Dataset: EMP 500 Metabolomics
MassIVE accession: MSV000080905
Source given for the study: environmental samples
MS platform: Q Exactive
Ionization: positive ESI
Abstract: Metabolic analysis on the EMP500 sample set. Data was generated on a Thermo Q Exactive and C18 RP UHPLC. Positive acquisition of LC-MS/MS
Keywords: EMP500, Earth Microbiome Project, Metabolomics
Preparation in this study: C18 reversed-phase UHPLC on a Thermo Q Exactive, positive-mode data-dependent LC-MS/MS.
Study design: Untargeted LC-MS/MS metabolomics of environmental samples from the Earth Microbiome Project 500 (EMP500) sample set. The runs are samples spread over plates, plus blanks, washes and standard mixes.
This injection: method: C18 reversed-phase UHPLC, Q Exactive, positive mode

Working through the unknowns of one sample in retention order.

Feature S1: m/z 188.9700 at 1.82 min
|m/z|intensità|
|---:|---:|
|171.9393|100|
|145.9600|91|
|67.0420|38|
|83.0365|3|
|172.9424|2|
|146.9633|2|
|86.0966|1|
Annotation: Reads as inorganic or metal-containing ion. (p = 0.65)

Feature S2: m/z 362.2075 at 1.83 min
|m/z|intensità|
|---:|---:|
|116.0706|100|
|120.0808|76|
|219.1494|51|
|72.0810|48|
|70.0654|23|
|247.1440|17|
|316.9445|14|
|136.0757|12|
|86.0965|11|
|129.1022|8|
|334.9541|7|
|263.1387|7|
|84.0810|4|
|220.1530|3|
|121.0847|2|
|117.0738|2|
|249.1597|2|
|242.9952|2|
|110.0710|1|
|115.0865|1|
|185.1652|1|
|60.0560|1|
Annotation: Tentatively Val-Phe-Pro, CC(C)C(N)C(=O)NC(Cc1ccccc1)C(=O)N1CCCC1C(=O)O or a related isomer (C19H27N3O4, [M+H]+). Likely class: Carboxylic acids and derivatives. (p = 0.51).
Fragment ions: 70.0654 C4H8N+; 72.0810 C4H10N+; 84.0810 C5H10N+; 86.0965 C5H12N+; 116.0706 C5H10NO2+; 120.0808 C8H10N+; 129.1022 C6H13N2O+; 136.0757 C8H10NO+; 219.1494 C13H19N2O+; 247.1440 C14H19N2O2+; 263.1387 C14H19N2O3+ (loss of C5H9NO)
Chance of each structure for C19H27N3O4 [M+H]+: Val-Phe-Pro, CC(C)C(N)C(=O)NC(Cc1ccccc1)C(=O)N1CCCC1C(=O)O 43%; none of these 57%

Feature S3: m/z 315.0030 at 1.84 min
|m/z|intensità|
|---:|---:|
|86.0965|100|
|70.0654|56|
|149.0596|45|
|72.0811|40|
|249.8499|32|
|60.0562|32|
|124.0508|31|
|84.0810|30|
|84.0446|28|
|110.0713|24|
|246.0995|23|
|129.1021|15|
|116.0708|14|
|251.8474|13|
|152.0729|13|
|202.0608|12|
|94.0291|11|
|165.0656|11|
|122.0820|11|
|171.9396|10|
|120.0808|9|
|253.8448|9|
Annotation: Fragments with one fitting formula: 94.0291 C5H4NO+, 86.0965 C5H12N+, 84.0810 C5H10N+, 84.0446 C4H6NO+, 72.0811 C4H10N+, 70.0654 C4H8N+. Possible markers: 86.0965 (leucine or isoleucine immonium), 84.0810 (lysine or pipecolate immonium), 84.0446 (glutamate or glutamine fragment).
